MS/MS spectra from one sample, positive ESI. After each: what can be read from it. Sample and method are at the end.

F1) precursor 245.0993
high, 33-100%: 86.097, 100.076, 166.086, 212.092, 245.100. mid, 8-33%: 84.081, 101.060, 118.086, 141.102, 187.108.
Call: Low-mass fragments fit 86.097 C5H12N+, 84.081 C5H10N+. Often a marker: 86.097 (leucine or isoleucine immonium), 84.081 (lysine or pipecolate immonium); isomers are possible. Retention 33 s.

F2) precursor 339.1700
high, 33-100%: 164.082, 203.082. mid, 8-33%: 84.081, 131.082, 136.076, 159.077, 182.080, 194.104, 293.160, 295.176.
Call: Low-mass fragments fit 84.081 C5H10N+. Often a marker: 84.081 (lysine or pipecolate immonium); isomers are possible. Retention 33 s.

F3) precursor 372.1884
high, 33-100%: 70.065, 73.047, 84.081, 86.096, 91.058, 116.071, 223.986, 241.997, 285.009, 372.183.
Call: Low-mass fragments fit 116.071 C5H10NO2+, 86.096 C5H12N+, 84.081 C5H10N+, 70.065 C4H8N+. Often a marker: 86.096 (leucine or isoleucine immonium), 84.081 (lysine or pipecolate immonium), 70.065 (proline immonium); isomers are possible. Retention 34 s.

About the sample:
Sample origin: Rattus norvegicus
Mass spectrometer: Q Exactive
Material: feces
Study: ONR RatStudy
Accession: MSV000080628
